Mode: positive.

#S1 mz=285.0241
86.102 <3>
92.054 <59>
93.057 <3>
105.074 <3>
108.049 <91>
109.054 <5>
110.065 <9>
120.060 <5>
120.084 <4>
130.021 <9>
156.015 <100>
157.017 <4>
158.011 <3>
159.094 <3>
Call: [M+H]+ of C10H9ClN4O2S, probably Sulfachloropyridazine, Nc1ccc(S(=O)(=O)Nc2ccc(Cl)nn2)cc1. RT 204 s.

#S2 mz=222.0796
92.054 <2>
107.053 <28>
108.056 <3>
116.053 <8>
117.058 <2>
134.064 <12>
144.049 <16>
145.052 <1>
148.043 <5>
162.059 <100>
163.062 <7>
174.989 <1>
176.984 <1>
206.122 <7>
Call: Likely formula C8H15NO4S ([M+H]+, ion C8H16NO4S+). (p = 0.80). RT 203 s.
Peak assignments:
  m/z 107.053 C4H11OS+
  m/z 116.053 C5H10NS+
  m/z 134.064 C5H12NOS+
  m/z 144.049 C6H10NOS+
  m/z 148.043 C5H10NO2S+
  m/z 162.059 C6H12NO2S+

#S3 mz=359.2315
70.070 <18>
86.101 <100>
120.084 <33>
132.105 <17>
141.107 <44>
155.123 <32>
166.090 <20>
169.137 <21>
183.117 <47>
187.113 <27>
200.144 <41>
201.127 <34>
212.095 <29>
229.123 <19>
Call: Tentative composition C16H31N4O5+. A better scan would help confirm this. Much of the strong signal is not assigned to this ion. RT 200 s.

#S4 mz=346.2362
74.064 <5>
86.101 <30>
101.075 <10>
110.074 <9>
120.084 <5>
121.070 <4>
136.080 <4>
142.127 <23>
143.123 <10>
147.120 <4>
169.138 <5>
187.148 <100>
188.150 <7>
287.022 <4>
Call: Likely formula C16H31N3O5 ([M+H]+, ion C16H32N3O5+). A better scan would help confirm this. (p = 0.80). RT 197 s.
Peak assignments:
  m/z 187.148 C14H19+

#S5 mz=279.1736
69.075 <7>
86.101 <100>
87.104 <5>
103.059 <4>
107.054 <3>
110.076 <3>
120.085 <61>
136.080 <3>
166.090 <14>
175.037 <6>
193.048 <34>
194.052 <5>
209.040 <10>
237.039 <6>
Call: Tentative composition C15H23N2O3+. A better scan would help confirm this. Much of the strong signal is not assigned to this ion. RT 194 s.

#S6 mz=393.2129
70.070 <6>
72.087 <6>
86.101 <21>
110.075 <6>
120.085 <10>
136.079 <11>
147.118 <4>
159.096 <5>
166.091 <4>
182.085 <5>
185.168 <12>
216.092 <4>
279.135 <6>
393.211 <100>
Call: Tentative composition C19H29N4O5+. This ion alone may not settle the call. RT 191 s.

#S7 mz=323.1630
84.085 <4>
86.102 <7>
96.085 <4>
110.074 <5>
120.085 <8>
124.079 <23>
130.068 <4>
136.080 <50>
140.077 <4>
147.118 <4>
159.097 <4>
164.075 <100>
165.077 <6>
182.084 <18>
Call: Tentative composition C16H23N2O5+. Much of the strong signal is not assigned to this ion. RT 210 s.

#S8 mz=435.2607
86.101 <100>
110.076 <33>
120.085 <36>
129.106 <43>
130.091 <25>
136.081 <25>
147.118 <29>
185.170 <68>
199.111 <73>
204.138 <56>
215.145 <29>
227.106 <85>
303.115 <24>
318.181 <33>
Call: Tentative composition C22H35N4O5+. This ion alone may not settle the call. RT 198 s.

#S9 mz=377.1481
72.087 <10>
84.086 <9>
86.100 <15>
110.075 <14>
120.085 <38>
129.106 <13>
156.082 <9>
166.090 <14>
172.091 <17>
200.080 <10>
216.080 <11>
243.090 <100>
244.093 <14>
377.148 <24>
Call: Tentatively Riboflavin, Cc1cc2nc3c(=O)[nH]c(=O)nc-3n(CC(O)C(O)C(O)CO)c2cc1C (C17H20N4O6, [M+H]+). Class: Pteridines and derivatives. A better scan would help confirm this. (p = 0.54). RT 191 s.
Possible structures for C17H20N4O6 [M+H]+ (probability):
  Riboflavin, Cc1cc2nc3c(=O)[nH]c(=O)nc-3n(CC(O)C(O)C(O)CO)c2cc1C, p=54%
  Cc1ccc2c(nc3c(=O)[nH]c(=O)nc-3n2CC(O)C(O)C(O)CO)c1C, p=9%
  Cc1cc2nc3[nH]c(=O)n(CC(O)C(O)C(O)CO)c(=O)c3nc2cc1C, p=3%
  something else, p=34%
Peak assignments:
  m/z 156.082 C11H10N+
  m/z 377.148 C17H21N4O6+ precursor

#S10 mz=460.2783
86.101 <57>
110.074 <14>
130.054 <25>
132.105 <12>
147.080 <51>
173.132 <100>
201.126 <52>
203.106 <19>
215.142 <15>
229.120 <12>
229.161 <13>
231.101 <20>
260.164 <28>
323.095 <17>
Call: Likely formula C20H37N5O7 ([M+H]+, ion C20H38N5O7+). (p = 0.89). RT 188 s.
Peak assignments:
  m/z 173.132 C13H17+
  m/z 215.142 C10H19N2O3+
  m/z 229.120 C10H17N2O4+
  m/z 229.161 C16H21O+
  m/z 260.164 C11H22N3O4+

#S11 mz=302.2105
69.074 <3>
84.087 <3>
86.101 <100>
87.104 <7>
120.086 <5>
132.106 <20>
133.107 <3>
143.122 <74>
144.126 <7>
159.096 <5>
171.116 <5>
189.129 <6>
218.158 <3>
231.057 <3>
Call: Tentative composition C14H28N3O4+. Much of the strong signal is not assigned to this ion. RT 200 s.

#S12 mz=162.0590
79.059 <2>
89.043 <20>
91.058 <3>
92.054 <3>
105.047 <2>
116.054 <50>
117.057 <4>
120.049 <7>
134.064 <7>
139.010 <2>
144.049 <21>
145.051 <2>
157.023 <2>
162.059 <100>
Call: Likely formula C6H11NO2S ([M+H]+, ion C6H12NO2S+). (p = 0.72). RT 202 s.
Peak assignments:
  m/z 89.043 C4H9S+
  m/z 91.058 C4H11S+
  m/z 92.054 C3H10NS+
  m/z 116.054 C5H10NS+
  m/z 120.049 C4H10NOS+
  m/z 134.064 C5H12NOS+
  m/z 144.049 C6H10NOS+
  m/z 162.059 C6H12NO2S+ precursor

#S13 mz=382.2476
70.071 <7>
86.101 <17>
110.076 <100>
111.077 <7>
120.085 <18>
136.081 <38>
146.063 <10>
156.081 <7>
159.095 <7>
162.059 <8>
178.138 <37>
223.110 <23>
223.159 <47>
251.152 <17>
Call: Tentative composition C18H32N5O4+. A better scan would help confirm this. Much of the strong signal is not assigned to this ion. RT 188 s.

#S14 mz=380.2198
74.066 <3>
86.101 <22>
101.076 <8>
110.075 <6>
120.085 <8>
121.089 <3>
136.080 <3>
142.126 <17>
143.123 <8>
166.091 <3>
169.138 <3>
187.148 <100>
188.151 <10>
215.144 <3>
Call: [M+H]+ of C19H29N3O5; a weak lead is Thr-Ile-Phe, CCC(C)C(NC(=O)C(N)C(C)O)C(=O)NC(Cc1ccccc1)C(=O)O or something close to it. Class: Polypeptides. A better scan would help confirm this. (p = 0.52). RT 208 s.
Possible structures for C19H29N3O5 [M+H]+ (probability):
  Thr-Ile-Phe, CCC(C)C(NC(=O)C(N)C(C)O)C(=O)NC(Cc1ccccc1)C(=O)O, p=7%
  Ile-Thr-Phe, CCC(C)C(N)C(=O)NC(C(=O)NC(Cc1ccccc1)C(=O)O)C(C)O, p=4%
  Leu-Thr-Phe, CC(C)CC(N)C(=O)NC(C(=O)NC(Cc1ccccc1)C(=O)O)C(C)O, p=4%
  Thr-Leu-Phe, CC(C)CC(NC(=O)C(N)C(C)O)C(=O)NC(Cc1ccccc1)C(=O)O, p=3%
  something else, p=82%
Peak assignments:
  m/z 187.148 C14H19+

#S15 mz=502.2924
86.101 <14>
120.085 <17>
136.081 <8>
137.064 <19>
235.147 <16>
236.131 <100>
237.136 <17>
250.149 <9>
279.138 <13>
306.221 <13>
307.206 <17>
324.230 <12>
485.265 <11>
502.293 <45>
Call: Likely formula C27H39N3O6 ([M+H]+, ion C27H40N3O6+). (p = 0.77). RT 214 s.
Possible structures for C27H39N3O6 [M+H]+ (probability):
  COc1cc(CCC(=O)NCCCCNCCCNC(=O)CCc2ccc(O)c(OC)c2)ccc1O (in silico), p=7%
  COc1cc(CCC(=O)NCCCCN(CCCN)C(=O)CCc2ccc(O)c(OC)c2)ccc1O (in silico), p=4%
  COc1ccc(CCC(=O)NCCCCNCCCNC(=O)CCc2ccc(OC)c(O)c2)cc1O (in silico), p=3%
  something else, p=86%
Peak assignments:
  m/z 236.131 C13H18NO3+
  m/z 485.265 C27H37N2O6+
  m/z 502.293 C27H40N3O6+ precursor

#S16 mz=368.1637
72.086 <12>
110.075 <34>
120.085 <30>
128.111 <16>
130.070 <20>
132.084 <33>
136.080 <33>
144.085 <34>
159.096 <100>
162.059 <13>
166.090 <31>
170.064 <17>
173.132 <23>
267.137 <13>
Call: Tentative composition C20H22N3O4+. A better scan would help confirm this. Much of the strong signal is not assigned to this ion. RT 193 s.

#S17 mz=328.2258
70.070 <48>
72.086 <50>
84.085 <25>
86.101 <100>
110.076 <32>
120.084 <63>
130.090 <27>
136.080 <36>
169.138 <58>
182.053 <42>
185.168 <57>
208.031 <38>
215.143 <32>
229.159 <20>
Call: Tentative composition C16H30N3O4+. A better scan would help confirm this. Much of the strong signal is not assigned to this ion. RT 189 s.

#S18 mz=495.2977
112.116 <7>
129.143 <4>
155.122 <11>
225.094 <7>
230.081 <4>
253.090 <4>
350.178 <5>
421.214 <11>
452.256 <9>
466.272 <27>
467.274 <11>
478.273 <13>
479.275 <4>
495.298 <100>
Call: Likely formula C28H38N4O4 ([M+H]+, ion C28H39N4O4+). (p = 0.77). RT 192 s.
Possible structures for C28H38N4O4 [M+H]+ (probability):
  O=C1CC2NCCCNCCCCN(CCCN1)C(=O)CCc1ccc(O)c(c1)Oc1ccc2cc1 (in silico), p=17%
  something else, p=83%
Peak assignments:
  m/z 225.094 C15H13O2+
  m/z 230.081 C13H12NO3+
  m/z 350.178 C22H24NO3+
  m/z 421.214 C25H29N2O4+
  m/z 452.256 C26H34N3O4+
  m/z 466.272 C27H36N3O4+
  m/z 478.273 C28H36N3O4+
  m/z 495.298 C28H39N4O4+ precursor

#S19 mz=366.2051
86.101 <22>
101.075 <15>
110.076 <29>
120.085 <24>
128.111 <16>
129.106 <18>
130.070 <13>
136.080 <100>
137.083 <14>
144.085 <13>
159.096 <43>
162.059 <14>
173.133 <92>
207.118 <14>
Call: Tentative composition C18H28N3O5+. A better scan would help confirm this. Much of the strong signal is not assigned to this ion. RT 190 s.

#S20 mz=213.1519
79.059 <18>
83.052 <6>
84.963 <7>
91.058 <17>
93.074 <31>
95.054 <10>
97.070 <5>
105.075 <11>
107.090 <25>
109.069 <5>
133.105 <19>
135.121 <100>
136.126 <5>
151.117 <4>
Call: Tentative composition C12H21O3+. A better scan would help confirm this. Much of the strong signal is not assigned to this ion. RT 201 s.

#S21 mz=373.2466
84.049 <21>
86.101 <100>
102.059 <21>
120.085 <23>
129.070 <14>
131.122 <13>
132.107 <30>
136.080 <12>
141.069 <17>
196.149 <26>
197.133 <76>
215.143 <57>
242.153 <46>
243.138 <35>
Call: Likely formula C17H32N4O5 ([M+H]+, ion C17H33N4O5+). (p = 0.89). RT 203 s.
Peak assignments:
  m/z 129.070 C10H9+
  m/z 141.069 C11H9+
  m/z 197.133 C15H17+

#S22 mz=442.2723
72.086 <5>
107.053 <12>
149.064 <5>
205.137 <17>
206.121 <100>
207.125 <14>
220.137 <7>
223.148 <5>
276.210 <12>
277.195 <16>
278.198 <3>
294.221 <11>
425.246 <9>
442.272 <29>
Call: Likely formula C25H35N3O4 ([M+H]+, ion C25H36N3O4+). Much of the strong signal is not assigned to this ion. RT 204 s.

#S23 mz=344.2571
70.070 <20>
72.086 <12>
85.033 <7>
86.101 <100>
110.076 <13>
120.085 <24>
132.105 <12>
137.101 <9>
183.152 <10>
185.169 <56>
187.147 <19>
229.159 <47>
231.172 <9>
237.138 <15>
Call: Tentative composition C17H34N3O4+. A better scan would help confirm this. Much of the strong signal is not assigned to this ion. RT 209 s.

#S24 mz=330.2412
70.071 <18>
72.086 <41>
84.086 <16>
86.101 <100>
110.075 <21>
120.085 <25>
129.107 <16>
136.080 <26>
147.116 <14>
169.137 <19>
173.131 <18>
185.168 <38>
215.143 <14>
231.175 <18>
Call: Tentative composition C16H32N3O4+. A better scan would help confirm this. Much of the strong signal is not assigned to this ion. RT 191 s.

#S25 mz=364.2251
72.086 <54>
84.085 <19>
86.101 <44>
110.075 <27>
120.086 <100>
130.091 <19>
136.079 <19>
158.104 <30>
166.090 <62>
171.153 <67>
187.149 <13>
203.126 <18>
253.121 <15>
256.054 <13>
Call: Tentative composition C19H30N3O4+. Much of the strong signal is not assigned to this ion. RT 207 s.

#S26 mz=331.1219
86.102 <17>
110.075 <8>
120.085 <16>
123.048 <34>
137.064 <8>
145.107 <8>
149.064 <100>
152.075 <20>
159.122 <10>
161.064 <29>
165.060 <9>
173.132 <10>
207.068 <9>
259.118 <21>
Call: Tentative formulas, best first: C16H19N4O2S+, score 0.13. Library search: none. RT 213 s.

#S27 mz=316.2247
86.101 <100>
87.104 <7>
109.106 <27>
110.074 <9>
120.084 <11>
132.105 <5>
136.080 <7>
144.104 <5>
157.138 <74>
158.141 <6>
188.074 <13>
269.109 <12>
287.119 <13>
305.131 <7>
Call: Likely formula C15H29N3O4 ([M+H]+, ion C15H30N3O4+). Much of the strong signal is not assigned to this ion. RT 199 s.

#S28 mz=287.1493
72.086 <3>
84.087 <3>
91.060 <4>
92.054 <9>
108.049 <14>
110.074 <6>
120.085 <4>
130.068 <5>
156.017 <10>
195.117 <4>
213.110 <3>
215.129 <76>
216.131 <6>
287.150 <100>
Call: Likely formula C12H24O6 ([M+Na]+, ion C12H24NaO6+). A better scan would help confirm this. (p = 0.84). RT 213 s.
Possible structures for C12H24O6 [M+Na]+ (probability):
  3-[2-[2-(2-propoxyethoxy)ethoxy]ethoxy]propanoic acid, CCCOCCOCCOCCOCCC(=O)O, p=39%
  something else, p=61%
Peak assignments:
  m/z 213.110 C9H18NaO4+
  m/z 287.150 C12H24NaO6+ precursor

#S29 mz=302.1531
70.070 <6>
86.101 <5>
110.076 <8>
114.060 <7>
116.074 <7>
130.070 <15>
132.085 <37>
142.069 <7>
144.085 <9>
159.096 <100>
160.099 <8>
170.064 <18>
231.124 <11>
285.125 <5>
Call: Tentative composition C16H20N3O3+. A better scan would help confirm this. Much of the strong signal is not assigned to this ion. RT 191 s.

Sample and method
Organism: Mus musculus
Acquired on: impact
Sample: time: day 14 post-infection; material: feces; latitude and longitude as deposited: 32.84 N, 117.26 W; extract: 50% methanol; infection phase: post; method: LC-MS C18 positive ESI, maXis Impact; health: Chagas disease (infected); treatment: Trypanosoma cruzi infection (CL+Luc)
Tags: Chagas, fecal, Trypanosoma cruzi
